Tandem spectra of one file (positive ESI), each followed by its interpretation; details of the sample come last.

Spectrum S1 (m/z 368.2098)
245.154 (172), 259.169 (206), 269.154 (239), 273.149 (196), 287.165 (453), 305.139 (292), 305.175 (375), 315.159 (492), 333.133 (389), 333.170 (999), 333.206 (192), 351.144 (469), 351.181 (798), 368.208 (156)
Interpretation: Reads as calcium adduct ion (CaC18H34NO4+). Retention time: 4.6 min.

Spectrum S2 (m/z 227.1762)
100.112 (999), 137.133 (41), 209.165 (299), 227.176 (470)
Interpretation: Tentatively 1,8-diazacyclotetradecane-2,7-dione, O=C1CCCCC(=O)NCCCCCCN1 (C12H22N2O2, [M+H]+). Retention time: 4.6 min.
Structure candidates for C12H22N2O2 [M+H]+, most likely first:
  0.63 1,8-diazacyclotetradecane-2,7-dione, O=C1CCCCC(=O)NCCCCCCN1
  0.37 not listed
Peak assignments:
  m/z 227.176 C12H23N2O2+ precursor
  m/z 209.165 C12H21N2O+ (H2O lost)
  m/z 137.133 C10H17+ (C2H6N2O2 lost)
  m/z 100.112 C6H14N+

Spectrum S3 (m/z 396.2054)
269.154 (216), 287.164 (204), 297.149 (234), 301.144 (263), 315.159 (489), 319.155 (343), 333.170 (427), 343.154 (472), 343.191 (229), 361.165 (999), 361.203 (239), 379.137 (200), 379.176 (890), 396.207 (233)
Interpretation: No annotation. Retention time: 4.6 min.

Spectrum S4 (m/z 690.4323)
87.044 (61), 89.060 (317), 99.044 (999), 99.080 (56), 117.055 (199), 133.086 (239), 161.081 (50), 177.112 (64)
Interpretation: Low-mass fragments fit 133.086 C6H13O3+, 117.055 C5H9O3+, 99.080 C6H11O+, 99.044 C5H7O2+, 89.060 C4H9O2+, 87.044 C4H7O2+. Commonly read as 133.086 (polyethylene glycol unit), 89.060 (polyethylene glycol unit), though other structures fit. Tentative formulas, best first: C37H60N3O9+ (97% of fragment height); C35H65NO10P+ (100% of fragment height). Retention time: 4.6 min.

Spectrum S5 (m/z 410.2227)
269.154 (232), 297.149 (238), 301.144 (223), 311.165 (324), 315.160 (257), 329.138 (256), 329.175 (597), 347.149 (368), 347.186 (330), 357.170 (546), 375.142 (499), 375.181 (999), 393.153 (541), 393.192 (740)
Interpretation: No annotation. Retention time: 4.6 min.

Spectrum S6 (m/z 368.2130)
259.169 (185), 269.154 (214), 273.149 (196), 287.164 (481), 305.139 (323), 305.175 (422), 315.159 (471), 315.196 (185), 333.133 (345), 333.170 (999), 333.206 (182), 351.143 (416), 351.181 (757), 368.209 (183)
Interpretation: Reads as calcium adduct ion (CaC18H34NO4+). Retention time: 4.6 min.

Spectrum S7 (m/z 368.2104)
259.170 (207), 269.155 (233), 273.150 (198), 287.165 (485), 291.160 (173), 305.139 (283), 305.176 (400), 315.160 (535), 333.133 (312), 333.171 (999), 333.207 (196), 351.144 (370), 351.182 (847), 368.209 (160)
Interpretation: Reads as calcium adduct ion (CaC18H34NO4+). Retention time: 4.6 min.

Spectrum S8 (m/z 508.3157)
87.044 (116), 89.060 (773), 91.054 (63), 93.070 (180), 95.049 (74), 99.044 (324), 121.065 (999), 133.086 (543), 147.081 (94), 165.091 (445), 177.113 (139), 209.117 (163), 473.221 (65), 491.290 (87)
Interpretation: Low-mass fragments fit 133.086 C6H13O3+, 121.065 C8H9O+, 99.044 C5H7O2+, 95.049 C6H7O+, 93.070 C7H9+, 91.054 C7H7+, 89.060 C4H9O2+, 87.044 C4H7O2+. Commonly read as 133.086 (polyethylene glycol unit), 89.060 (polyethylene glycol unit), though other structures fit. Retention time: 4.6 min.

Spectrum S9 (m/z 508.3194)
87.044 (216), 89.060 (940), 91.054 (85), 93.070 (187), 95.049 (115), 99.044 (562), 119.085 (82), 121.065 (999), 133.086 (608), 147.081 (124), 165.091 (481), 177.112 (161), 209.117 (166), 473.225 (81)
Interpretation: Low-mass fragments fit 133.086 C6H13O3+, 121.065 C8H9O+, 119.085 C9H11+, 99.044 C5H7O2+, 95.049 C6H7O+, 93.070 C7H9+, 91.054 C7H7+, 89.060 C4H9O2+, 87.044 C4H7O2+. Commonly read as 133.086 (polyethylene glycol unit), 89.060 (polyethylene glycol unit), though other structures fit. Retention time: 4.6 min.

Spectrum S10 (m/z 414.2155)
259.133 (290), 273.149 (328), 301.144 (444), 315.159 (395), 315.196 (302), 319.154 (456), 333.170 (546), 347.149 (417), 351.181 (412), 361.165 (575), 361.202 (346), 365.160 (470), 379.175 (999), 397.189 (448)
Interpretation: Mass differences fit NH3 to 397.189. Retention time: 4.7 min.

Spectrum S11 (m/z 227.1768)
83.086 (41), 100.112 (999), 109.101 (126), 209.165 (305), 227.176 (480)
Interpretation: Tentatively 1,8-diazacyclotetradecane-2,7-dione, O=C1CCCCC(=O)NCCCCCCN1 (C12H22N2O2, [M+H]+). Retention time: 4.7 min.
Structure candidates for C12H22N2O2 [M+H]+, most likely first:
  0.62 1,8-diazacyclotetradecane-2,7-dione, O=C1CCCCC(=O)NCCCCCCN1
  0.38 not listed
Peak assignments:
  m/z 227.176 C12H23N2O2+ precursor
  m/z 209.165 C12H21N2O+ (H2O lost)
  m/z 109.101 C8H13+
  m/z 100.112 C6H14N+
  m/z 83.086 C6H11+

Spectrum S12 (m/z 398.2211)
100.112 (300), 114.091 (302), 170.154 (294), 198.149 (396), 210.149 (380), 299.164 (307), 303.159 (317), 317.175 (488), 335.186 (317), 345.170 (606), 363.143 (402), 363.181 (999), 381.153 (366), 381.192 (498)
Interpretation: Low-mass fragments fit 170.154 C10H20NO+, 114.091 C6H12NO+, 100.112 C6H14N+. Retention time: 4.7 min.

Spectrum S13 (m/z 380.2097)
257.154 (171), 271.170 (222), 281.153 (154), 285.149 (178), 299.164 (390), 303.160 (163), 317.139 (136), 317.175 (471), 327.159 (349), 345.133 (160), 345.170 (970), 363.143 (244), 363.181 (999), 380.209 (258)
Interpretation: Not annotated. Retention time: 4.7 min.

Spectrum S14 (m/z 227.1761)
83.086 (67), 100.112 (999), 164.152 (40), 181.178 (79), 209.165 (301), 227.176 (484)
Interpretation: Tentatively 1,8-diazacyclotetradecane-2,7-dione, O=C1CCCCC(=O)NCCCCCCN1 (C12H22N2O2, [M+H]+). Retention time: 4.8 min.
Structure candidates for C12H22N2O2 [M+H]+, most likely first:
  0.61 1,8-diazacyclotetradecane-2,7-dione, O=C1CCCCC(=O)NCCCCCCN1
  0.39 not listed
Peak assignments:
  m/z 227.176 C12H23N2O2+ precursor
  m/z 209.165 C12H21N2O+ (H2O lost)
  m/z 100.112 C6H14N+
  m/z 83.086 C6H11+

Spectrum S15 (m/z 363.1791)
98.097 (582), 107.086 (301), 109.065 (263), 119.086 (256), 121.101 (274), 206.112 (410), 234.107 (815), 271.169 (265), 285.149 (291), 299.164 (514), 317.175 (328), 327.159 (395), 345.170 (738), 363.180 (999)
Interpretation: Best ion formula, uncertain: C20H27O6+. Retention time: 4.8 min.
Structure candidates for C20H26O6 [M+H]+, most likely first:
  0.20 Nodosin, C=C1C(=O)C23CC1CC(O)C2C12COC(O)C1C(C)(C)CCC2OC3=O
  0.80 not listed
Peak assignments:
  m/z 363.180 C20H27O6+ precursor
  m/z 345.170 C20H25O5+ (H2O lost)
  m/z 327.159 C20H23O4+ (2 H2O lost)
  m/z 317.175 C19H25O4+ (CH2O2 lost)
  m/z 299.164 C19H23O3+ (CH2O2 + H2O lost)
  m/z 285.149 C18H21O3+ (C2H6O3 lost)
  m/z 271.169 C18H23O2+ (C2H4O4 lost)
  m/z 121.101 C9H13+
  m/z 119.086 C9H11+
  m/z 109.065 C7H9O+
  m/z 107.086 C8H11+

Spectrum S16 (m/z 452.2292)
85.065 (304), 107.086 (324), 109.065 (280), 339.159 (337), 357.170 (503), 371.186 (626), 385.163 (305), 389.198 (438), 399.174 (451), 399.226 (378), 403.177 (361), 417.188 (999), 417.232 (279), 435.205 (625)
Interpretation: Ion formula C23H34NO8+; adduct and structure open. Retention time: 4.8 min.
Peak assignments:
  m/z 403.177 C22H27O7+ (CH7NO lost)
  m/z 399.226 C20H33NO7+•
  m/z 385.163 C22H25O6+ (CH9NO2 lost)
  m/z 371.186 C22H27O5+ (CH7NO3 lost)
  m/z 357.170 C21H25O5+ (C2H9NO3 lost)
  m/z 339.159 C21H23O4+
  m/z 109.065 C7H9O+
  m/z 107.086 C8H11+
  m/z 85.065 C5H9O+

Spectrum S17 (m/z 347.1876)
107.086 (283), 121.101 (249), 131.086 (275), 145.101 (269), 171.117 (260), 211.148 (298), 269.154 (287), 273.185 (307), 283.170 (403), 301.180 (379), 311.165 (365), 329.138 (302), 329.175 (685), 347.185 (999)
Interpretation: Low-mass fragments fit 171.117 C13H15+, 145.101 C11H13+, 131.086 C10H11+, 121.101 C9H13+, 107.086 C8H11+. Retention time: 4.8 min.

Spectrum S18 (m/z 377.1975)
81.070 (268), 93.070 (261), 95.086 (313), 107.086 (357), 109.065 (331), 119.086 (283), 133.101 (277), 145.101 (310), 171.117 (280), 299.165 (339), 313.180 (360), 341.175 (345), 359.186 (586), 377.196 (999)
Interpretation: Likely formula C21H28O6 ([M+H]+, ion C21H29O6+). This scan alone may not settle the call. Retention time: 4.9 min.
Peak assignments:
  m/z 377.196 C21H29O6+ precursor
  m/z 359.186 C21H27O5+ (H2O lost)
  m/z 341.175 C21H25O4+ (2 H2O lost)
  m/z 313.180 C20H25O3+ (CH2O2 + H2O lost)
  m/z 299.165 C19H23O3+ (C2H6O3 lost)
  m/z 171.117 C13H15+
  m/z 145.101 C11H13+
  m/z 133.101 C10H13+
  m/z 119.086 C9H11+
  m/z 109.065 C7H9O+
  m/z 107.086 C8H11+
  m/z 95.086 C7H11+
  m/z 93.070 C7H9+
  m/z 81.070 C6H9+

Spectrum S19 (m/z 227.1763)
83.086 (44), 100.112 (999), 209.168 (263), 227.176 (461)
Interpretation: Tentatively 1,8-diazacyclotetradecane-2,7-dione, O=C1CCCCC(=O)NCCCCCCN1 (C12H22N2O2, [M+H]+). Retention time: 4.9 min.
Structure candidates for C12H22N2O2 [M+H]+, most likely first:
  0.63 1,8-diazacyclotetradecane-2,7-dione, O=C1CCCCC(=O)NCCCCCCN1
  0.37 not listed
Peak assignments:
  m/z 227.176 C12H23N2O2+ precursor
  m/z 100.112 C6H14N+
  m/z 83.086 C6H11+

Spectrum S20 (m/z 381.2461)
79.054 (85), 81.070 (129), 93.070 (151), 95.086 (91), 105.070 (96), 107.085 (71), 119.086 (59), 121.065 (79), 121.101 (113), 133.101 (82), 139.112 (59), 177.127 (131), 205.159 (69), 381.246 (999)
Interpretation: Tentative formulas, best first: C22H37O3S+ (100% of fragment height). If C22H37O3S+: fragment formulas: 205.159 C14H21O+, 177.127 C12H17O+, 139.112 C9H15O+, 133.101 C10H13+, 121.101 C9H13+, 121.065 C8H9O+, 119.086 C9H11+, 107.085 C8H11+, 105.070 C8H9+, 95.086 C7H11+, 93.070 C7H9+, 81.070 C6H9+, 79.054 C6H7+. Retention time: 5.0 min.

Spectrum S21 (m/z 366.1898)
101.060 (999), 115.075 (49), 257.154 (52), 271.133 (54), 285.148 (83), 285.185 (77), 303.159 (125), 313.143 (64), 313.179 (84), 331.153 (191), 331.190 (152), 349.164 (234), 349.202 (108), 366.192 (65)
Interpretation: Likely formula C19H24O6 ([M+NH4]+, ion C19H28NO6+). Retention time: 5.0 min.
Peak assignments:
  m/z 366.192 C19H28NO6+ precursor
  m/z 349.164 C19H25O6+ (NH3 lost)
  m/z 331.153 C19H23O5+ (H2O + NH3 lost)
  m/z 313.143 C19H21O4+ (2 H2O + NH3 lost)
  m/z 303.159 C18H23O4+ (CH5NO2 lost)
  m/z 285.148 C18H21O3+ (CH7NO3 lost)
  m/z 271.133 C17H19O3+ (C2H9NO3 lost)
  m/z 257.154 C17H21O2+
  m/z 115.075 C6H11O2+
  m/z 101.060 C5H9O2+

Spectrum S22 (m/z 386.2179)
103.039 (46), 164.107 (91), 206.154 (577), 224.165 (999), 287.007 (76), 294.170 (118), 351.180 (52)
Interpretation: Likely formula C19H31NO7 ([M+H]+, ion C19H32NO7+). Retention time: 5.0 min.
Peak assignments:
  m/z 351.180 C19H27O6+ (H2O + NH3 lost)
  m/z 294.170 C16H24NO4+ (C3H8O3 lost)
  m/z 224.165 C13H22NO2+
  m/z 206.154 C13H20NO+
  m/z 164.107 C10H14NO+
  m/z 103.039 C4H7O3+

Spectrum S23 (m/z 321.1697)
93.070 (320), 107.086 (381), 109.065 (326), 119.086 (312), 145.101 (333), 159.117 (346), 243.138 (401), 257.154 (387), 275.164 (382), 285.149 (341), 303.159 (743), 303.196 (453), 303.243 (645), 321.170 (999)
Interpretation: Likely formula C18H24O5 ([M+H]+, ion C18H25O5+). Retention time: 5.1 min.
Peak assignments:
  m/z 321.170 C18H25O5+ precursor
  m/z 303.159 C18H23O4+ (H2O lost)
  m/z 285.149 C18H21O3+ (2 H2O lost)
  m/z 275.164 C17H23O3+ (CH2O2 lost)
  m/z 257.154 C17H21O2+ (CH2O2 + H2O lost)
  m/z 243.138 C16H19O2+ (C2H6O3 lost)
  m/z 159.117 C12H15+
  m/z 145.101 C11H13+
  m/z 119.086 C9H11+
  m/z 109.065 C7H9O+
  m/z 107.086 C8H11+
  m/z 93.070 C7H9+

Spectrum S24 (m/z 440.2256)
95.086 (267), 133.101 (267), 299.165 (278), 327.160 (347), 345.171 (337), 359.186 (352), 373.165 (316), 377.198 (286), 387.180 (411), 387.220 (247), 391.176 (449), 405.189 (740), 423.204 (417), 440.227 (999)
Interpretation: Likely formula C22H30O8 ([M+NH4]+, ion C22H34NO8+). Retention time: 5.1 min.
Peak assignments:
  m/z 440.227 C22H34NO8+ precursor
  m/z 391.176 C21H27O7+ (CH7NO lost)
  m/z 387.180 C22H27O6+ (2 H2O + NH3 lost)
  m/z 377.198 C21H29O6+ (CH5NO2 lost)
  m/z 373.165 C21H25O6+ (CH9NO2 lost)
  m/z 359.186 C21H27O5+ (CH7NO3 lost)
  m/z 345.171 C20H25O5+ (C2H9NO3 lost)
  m/z 327.160 C20H23O4+
  m/z 299.165 C19H23O3+
  m/z 133.101 C10H13+
  m/z 95.086 C7H11+

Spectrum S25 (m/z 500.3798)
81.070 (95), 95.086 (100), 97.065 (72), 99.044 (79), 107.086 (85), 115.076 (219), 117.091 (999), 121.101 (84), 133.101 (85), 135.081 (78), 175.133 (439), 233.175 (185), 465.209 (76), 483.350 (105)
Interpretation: Likely PPG (8), CC(O)COC(C)COC(C)COC(C)COC(C)COC(C)COC(C)COC(C)CO or a close isomer (C24H50O9, [M+NH4]+). Retention time: 5.1 min.
Structure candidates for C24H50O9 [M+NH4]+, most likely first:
  0.21 PPG (8), CC(O)COC(C)COC(C)COC(C)COC(C)COC(C)COC(C)COC(C)CO
  0.79 not listed
Peak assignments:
  m/z 233.175 C12H25O4+
  m/z 175.133 C9H19O3+
  m/z 135.081 C9H11O+
  m/z 133.101 C10H13+
  m/z 121.101 C9H13+
  m/z 117.091 C6H13O2+
  m/z 115.076 C6H11O2+
  m/z 107.086 C8H11+
  m/z 99.044 C5H7O2+
  m/z 97.065 C6H9O+
  m/z 95.086 C7H11+
  m/z 81.070 C6H9+

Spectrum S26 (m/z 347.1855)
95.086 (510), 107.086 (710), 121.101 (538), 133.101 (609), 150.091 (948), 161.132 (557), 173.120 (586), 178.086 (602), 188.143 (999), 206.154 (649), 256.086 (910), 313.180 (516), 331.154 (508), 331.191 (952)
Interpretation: Best ion formula, uncertain: C20H27O5+. Retention time: 5.1 min.
Peak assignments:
  m/z 331.154 C19H23O5+ (CH4 lost)
  m/z 161.132 C12H17+
  m/z 133.101 C10H13+
  m/z 121.101 C9H13+
  m/z 107.086 C8H11+
  m/z 95.086 C7H11+

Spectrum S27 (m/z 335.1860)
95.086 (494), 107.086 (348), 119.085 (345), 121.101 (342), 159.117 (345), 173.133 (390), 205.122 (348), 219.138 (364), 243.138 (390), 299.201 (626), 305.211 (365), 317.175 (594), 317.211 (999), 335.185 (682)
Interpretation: Ion formula C19H27O5+; adduct and structure open. Retention time: 5.1 min.
Peak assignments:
  m/z 335.185 C19H27O5+ precursor
  m/z 317.175 C19H25O4+ (H2O lost)
  m/z 243.138 C16H19O2+ (C3H8O3 lost)
  m/z 219.138 C14H19O2+
  m/z 205.122 C13H17O2+
  m/z 173.133 C13H17+
  m/z 159.117 C12H15+
  m/z 121.101 C9H13+
  m/z 119.085 C9H11+
  m/z 107.086 C8H11+
  m/z 95.086 C7H11+

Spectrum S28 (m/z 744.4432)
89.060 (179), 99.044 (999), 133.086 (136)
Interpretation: Low-mass fragments fit 133.086 C6H13O3+, 99.044 C5H7O2+, 89.060 C4H9O2+. Commonly read as 89.060 (polyethylene glycol unit), though other structures fit. Tentative formulas, best first: C38H67NO11P+ (100% of fragment height). Retention time: 5.3 min.

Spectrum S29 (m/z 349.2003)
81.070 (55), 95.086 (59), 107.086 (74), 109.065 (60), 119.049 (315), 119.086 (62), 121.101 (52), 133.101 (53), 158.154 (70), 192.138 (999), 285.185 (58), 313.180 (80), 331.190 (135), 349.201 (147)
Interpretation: Likely formula C20H28O5 ([M+H]+, ion C20H29O5+). Much of the strong signal is not assigned to this ion. Retention time: 5.3 min.

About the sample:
Source given for the study: environmental samples
Acquired on: Q Exactive
Study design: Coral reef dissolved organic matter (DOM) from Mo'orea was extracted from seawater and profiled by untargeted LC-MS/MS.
Method: Q Exactive LC-MS/MS, PPL extract
Material: seawater DOM (PPL extract)
Setting: coral reef, Mo'orea
Data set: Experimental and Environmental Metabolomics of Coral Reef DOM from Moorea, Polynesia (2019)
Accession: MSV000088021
